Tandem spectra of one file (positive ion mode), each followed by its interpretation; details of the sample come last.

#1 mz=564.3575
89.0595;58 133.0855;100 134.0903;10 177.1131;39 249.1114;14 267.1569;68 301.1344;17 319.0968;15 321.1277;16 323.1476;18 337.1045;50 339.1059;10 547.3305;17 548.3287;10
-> Likely dodecaethylene glycol, OCCOCCOCCOCCOCCOCCOCCOCCOCCOCCOCCOCCO (C24H50O13, [M+NH4]+). RT = 201 s.
Candidates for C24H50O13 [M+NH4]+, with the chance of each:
dodecaethylene glycol, OCCOCCOCCOCCOCCOCCOCCOCCOCCOCCOCCOCCO: 0.82
other: 0.18
Peak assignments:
548.3287: C23H50NO13+ loss of CH4
547.3305: C24H51O13+ loss of NH3
267.1569: C15H23O4+
249.1114: C14H17O4+
177.1131: C8H17O4+ (piece *CCOCCOCCOCCO)
133.0855: C6H13O3+ (piece *CCOCCOCCO)
89.0595: C4H9O2+ (piece *CCOCCO)

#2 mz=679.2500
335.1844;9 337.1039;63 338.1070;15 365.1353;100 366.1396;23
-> Tentative formulas, best first: C29H43O18+ 0.08. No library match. RT = 258 s

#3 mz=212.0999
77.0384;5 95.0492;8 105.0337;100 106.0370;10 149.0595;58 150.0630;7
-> Likely 2-(2-Hydroxyethoxy)ethyl benzoate, O=C(OCCOCCO)c1ccccc1 (C11H14O4, [M+H]+). The selected precursor is its M+1 isotope peak. RT = 222 s

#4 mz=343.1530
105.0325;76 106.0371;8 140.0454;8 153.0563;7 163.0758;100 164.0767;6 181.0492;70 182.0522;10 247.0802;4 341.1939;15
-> Tentatively Di(propylene glycol) dibenzoate, CC(COCC(C)OC(=O)c1ccccc1)OC(=O)c1ccccc1 (C20H22O5, [M+H]+). RT = 197 s.
Candidates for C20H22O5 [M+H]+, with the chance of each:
Di(propylene glycol) dibenzoate, CC(COCC(C)OC(=O)c1ccccc1)OC(=O)c1ccccc1: 0.57
2-(2-benzoyloxypropoxy)propyl benzoate, CC(COC(=O)c1ccccc1)OCC(C)OC(=O)c1ccccc1: 0.11
3-(3-benzoyloxypropoxy)propyl benzoate, O=C(OCCCOCCCOC(=O)c1ccccc1)c1ccccc1: 0.10
2-(1-benzoyloxypropan-2-yloxy)propyl benzoate, CC(COC(=O)c1ccccc1)OC(C)COC(=O)c1ccccc1: 0.09
other: 0.13
Peak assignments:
181.0492: C9H9O4+
163.0758: C10H11O2+
153.0563: C8H9O3+
105.0325: C7H5O+

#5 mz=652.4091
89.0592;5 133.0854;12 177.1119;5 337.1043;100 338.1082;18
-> Ion formula probably C28H62NO15+. RT = 209 s

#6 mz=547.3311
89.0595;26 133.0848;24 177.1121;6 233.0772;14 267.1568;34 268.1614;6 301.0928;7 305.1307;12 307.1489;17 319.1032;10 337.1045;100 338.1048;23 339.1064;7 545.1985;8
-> The ion is C24H51O13+. Much of the strong signal is not assigned to this ion. RT = 201 s

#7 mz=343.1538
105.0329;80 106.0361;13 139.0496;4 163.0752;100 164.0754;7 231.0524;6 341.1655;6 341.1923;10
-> Tentatively Di(propylene glycol) dibenzoate, CC(COCC(C)OC(=O)c1ccccc1)OC(=O)c1ccccc1 (C20H22O5, [M+H]+). RT = 178 s.
Candidates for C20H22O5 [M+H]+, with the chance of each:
Di(propylene glycol) dibenzoate, CC(COCC(C)OC(=O)c1ccccc1)OC(=O)c1ccccc1: 0.60
2-(2-benzoyloxypropoxy)propyl benzoate, CC(COC(=O)c1ccccc1)OCC(C)OC(=O)c1ccccc1: 0.11
3-(3-benzoyloxypropoxy)propyl benzoate, O=C(OCCCOCCCOC(=O)c1ccccc1)c1ccccc1: 0.10
2-(1-benzoyloxypropan-2-yloxy)propyl benzoate, CC(COC(=O)c1ccccc1)OC(C)COC(=O)c1ccccc1: 0.09
other: 0.10
Peak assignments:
163.0752: C10H11O2+
105.0329: C7H5O+

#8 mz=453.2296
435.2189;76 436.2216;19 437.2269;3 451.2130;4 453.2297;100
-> Ion C19H34N4NaO7+, likely [M+Na]+ of C19H34N4O7; structure open. Another ion of the same compound would help confirm this. RT = 173 s.
Peak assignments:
453.2297: precursor
435.2189: C19H32N4NaO6+ loss of H2O

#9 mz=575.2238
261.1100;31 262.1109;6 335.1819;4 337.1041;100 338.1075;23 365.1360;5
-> Ion formula probably C31H36NaO9+. RT = 266 s

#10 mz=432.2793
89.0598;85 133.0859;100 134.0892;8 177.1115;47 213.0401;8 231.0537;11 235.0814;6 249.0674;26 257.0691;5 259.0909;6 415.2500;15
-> Likely Nonaethylene glycol, OCCOCCOCCOCCOCCOCCOCCOCCOCCO (C18H38O10, [M+NH4]+). Class: Organooxygen compounds. RT = 181 s.
Candidates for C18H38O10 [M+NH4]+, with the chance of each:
Nonaethylene glycol, OCCOCCOCCOCCOCCOCCOCCOCCOCCO: 0.85
other: 0.15
Peak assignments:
415.2500: C18H39O10+ loss of NH3
235.0814: C9H15O7+
177.1115: C8H17O4+ (piece *CCOCCOCCOCCO)
133.0859: C6H13O3+ (piece *CCOCCOCCO)
89.0598: C4H9O2+ (piece *CCOCCO)

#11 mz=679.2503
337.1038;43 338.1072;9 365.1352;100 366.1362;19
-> Tentative formulas, best first: C29H43O18+ 0.10; C40H39O10+ 0.09. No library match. RT = 168 s

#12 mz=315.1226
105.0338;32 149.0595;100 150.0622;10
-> Tentatively Diethylene glycol dibenzoate, O=C(OCCOCCOC(=O)c1ccccc1)c1ccccc1 (C18H18O5, [M+H]+). RT = 279 s.
Candidates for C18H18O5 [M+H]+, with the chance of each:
Diethylene glycol dibenzoate, O=C(OCCOCCOC(=O)c1ccccc1)c1ccccc1: 0.56
other: 0.44
Peak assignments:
149.0595: C9H9O2+
105.0338: C7H5O+

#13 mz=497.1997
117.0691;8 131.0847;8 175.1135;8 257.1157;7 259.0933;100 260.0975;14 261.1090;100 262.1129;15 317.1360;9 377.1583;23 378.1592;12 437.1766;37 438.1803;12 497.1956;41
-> Ion formula probably C22H34NaO11+. A better scan would help confirm this. RT = 288 s.
Peak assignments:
497.1956: precursor
437.1766: C20H30NaO9+ loss of C2H4O2
317.1360: C16H22NaO5+
175.1135: C12H15O+

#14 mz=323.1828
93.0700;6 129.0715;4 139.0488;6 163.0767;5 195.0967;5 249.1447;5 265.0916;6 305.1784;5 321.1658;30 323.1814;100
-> The ion is C16H28NaO5+. A better scan would help confirm this. RT = 254 s

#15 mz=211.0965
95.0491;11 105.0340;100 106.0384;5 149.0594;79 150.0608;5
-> Likely 2-(2-Hydroxyethoxy)ethyl benzoate, O=C(OCCOCCO)c1ccccc1 (C11H14O4, [M+H]+). Class: Benzene and substituted derivatives. RT = 248 s.
Candidates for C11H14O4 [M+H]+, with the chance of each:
2-(2-Hydroxyethoxy)ethyl benzoate, O=C(OCCOCCO)c1ccccc1: 0.76
other: 0.24
Peak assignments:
149.0594: C9H9O2+ (piece *CCOC(=O)c1ccccc1)
105.0340: C7H5O+ benzoyl
95.0491: C6H7O+

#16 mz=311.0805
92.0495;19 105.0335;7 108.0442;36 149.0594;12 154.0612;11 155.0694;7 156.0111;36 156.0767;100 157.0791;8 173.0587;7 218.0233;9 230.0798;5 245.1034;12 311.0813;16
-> Likely Sulfadimethoxine, COc1cc(NS(=O)(=O)c2ccc(N)cc2)nc(OC)n1 (C12H14N4O4S, [M+H]+). Class: Benzene and substituted derivatives. RT = 233 s.
Candidates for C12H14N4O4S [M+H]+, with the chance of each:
Sulfadimethoxine, COc1cc(NS(=O)(=O)c2ccc(N)cc2)nc(OC)n1: 0.78
sulphamoprine, COc1cc(OC)nc(NS(=O)(=O)c2ccc(N)cc2)n1: 0.09
Sulfadoxine, COc1ncnc(NS(=O)(=O)c2ccc(N)cc2)c1OC: 0.05
other: 0.08
Peak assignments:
311.0813: precursor
245.1034: C12H13N4O2+ loss of H2O2S
218.0233: C6H8N3O4S+ (piece *S(=O)(=O)Nc1cc(OC)nc(OC)n1)
156.0767: C6H10N3O2+ (piece *Nc1cc(OC)nc(OC)n1)
156.0111: C6H6NO2S+ (piece *S(=O)(=O)c1ccc(N)cc1)
155.0694: C8H11O3+
154.0612: C6H8N3O2+ (piece *Nc1cc(OC)nc(OC)n1)
149.0594: C9H9O2+
108.0442: C6H6NO+
105.0335: C7H5O+
92.0495: C6H6N+ (piece *c1ccc(N)cc1)

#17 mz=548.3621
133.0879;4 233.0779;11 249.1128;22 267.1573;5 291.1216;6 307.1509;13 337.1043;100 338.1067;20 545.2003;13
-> Ion formula probably C24H54NO12+. A better scan would help confirm this. Much of the strong signal is not assigned to this ion. RT = 196 s

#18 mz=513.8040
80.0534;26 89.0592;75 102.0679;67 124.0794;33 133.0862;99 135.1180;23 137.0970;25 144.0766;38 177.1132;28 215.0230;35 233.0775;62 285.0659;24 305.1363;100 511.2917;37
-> Low-mass fragments fit 135.1180 C10H15+, 89.0592 C4H9O2+. Commonly read as 89.0592 (polyethylene glycol unit), though other structures fit. No formula scored well. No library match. RT = 237 s

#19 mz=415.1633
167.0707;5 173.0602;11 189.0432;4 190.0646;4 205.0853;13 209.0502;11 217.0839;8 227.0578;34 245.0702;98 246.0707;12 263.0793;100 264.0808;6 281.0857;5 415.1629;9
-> Likely metal adduct ion. RT = 214 s

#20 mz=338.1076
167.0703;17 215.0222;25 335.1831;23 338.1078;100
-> Ion formula probably C18H18NaO5+. The selected precursor is its M+1 isotope peak. RT = 250 s

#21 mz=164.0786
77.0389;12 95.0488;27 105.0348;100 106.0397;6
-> The ion is C10H11O2+. The selected precursor is its M+1 isotope peak. RT = 271 s

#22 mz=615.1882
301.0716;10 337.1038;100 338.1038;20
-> Tentative formulas, best first: C22H35N2O18+ 0.12. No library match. RT = 164 s

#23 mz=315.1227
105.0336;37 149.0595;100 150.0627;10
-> Tentatively Diethylene glycol dibenzoate, O=C(OCCOCCOC(=O)c1ccccc1)c1ccccc1 (C18H18O5, [M+H]+). RT = 240 s.
Candidates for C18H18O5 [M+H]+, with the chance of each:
Diethylene glycol dibenzoate, O=C(OCCOCCOC(=O)c1ccccc1)c1ccccc1: 0.56
other: 0.44
Peak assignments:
149.0595: C9H9O2+
105.0336: C7H5O+

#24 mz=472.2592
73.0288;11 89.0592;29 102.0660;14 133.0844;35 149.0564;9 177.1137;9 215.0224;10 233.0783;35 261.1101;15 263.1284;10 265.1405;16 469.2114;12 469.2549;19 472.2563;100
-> Low-mass fragments fit 89.0592 C4H9O2+, 73.0288 C3H5O2+. Commonly read as 89.0592 (polyethylene glycol unit), though other structures fit. No formula scored well. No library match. RT = 232 s

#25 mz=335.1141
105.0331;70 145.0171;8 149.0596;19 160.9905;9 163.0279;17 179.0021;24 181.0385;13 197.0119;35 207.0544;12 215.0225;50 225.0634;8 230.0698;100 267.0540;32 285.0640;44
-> Likely metal adduct ion. RT = 224 s

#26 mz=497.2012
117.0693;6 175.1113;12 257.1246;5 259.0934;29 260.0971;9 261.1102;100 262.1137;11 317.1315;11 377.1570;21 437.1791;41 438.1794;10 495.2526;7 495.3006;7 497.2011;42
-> Ion formula probably C22H34NaO11+. A better scan would help confirm this. RT = 290 s.
Peak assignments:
497.2011: precursor
257.1246: C9H21O8+
117.0693: C9H9+

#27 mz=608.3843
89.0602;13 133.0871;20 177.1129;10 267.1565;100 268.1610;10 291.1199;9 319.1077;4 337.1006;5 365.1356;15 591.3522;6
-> Tentatively HO-PEG13-OH, OCCOCCOCCOCCOCCOCCOCCOCCOCCOCCOCCOCCOCCO (C26H54O14, [M+NH4]+). Class: Organooxygen compounds. RT = 206 s.
Candidates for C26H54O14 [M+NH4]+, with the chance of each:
HO-PEG13-OH, OCCOCCOCCOCCOCCOCCOCCOCCOCCOCCOCCOCCOCCO: 0.68
other: 0.32
Peak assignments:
591.3522: C26H55O14+ loss of NH3
337.1006: C9H21O13+
267.1565: C15H23O4+
177.1129: C8H17O4+
133.0871: C6H13O3+
89.0602: C4H9O2+

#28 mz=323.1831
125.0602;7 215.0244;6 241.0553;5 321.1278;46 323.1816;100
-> Ion formula probably C18H27O5+. A better scan would help confirm this. RT = 244 s

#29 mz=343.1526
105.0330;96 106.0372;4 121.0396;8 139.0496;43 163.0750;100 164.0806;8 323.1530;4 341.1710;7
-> Tentatively Di(propylene glycol) dibenzoate, CC(COCC(C)OC(=O)c1ccccc1)OC(=O)c1ccccc1 (C20H22O5, [M+H]+). A better scan would help confirm this. RT = 165 s.
Candidates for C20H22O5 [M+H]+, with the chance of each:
Di(propylene glycol) dibenzoate, CC(COCC(C)OC(=O)c1ccccc1)OC(=O)c1ccccc1: 0.54
3-(3-benzoyloxypropoxy)propyl benzoate, O=C(OCCCOCCCOC(=O)c1ccccc1)c1ccccc1: 0.14
2-(2-benzoyloxypropoxy)propyl benzoate, CC(COC(=O)c1ccccc1)OCC(C)OC(=O)c1ccccc1: 0.09
3-(2-benzoyloxypropoxy)propyl benzoate, CC(COCCCOC(=O)c1ccccc1)OC(=O)c1ccccc1: 0.06
other: 0.17
Peak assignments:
163.0750: C10H11O2+
105.0330: C7H5O+

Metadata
Source: Homo sapiens
Instrument: maXis
Preparation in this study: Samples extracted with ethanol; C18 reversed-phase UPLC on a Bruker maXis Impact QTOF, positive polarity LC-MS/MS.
Clinical group: healthy late preterm infant
Material: skin swab
Method: C18 RP-UPLC maXis Impact positive mode
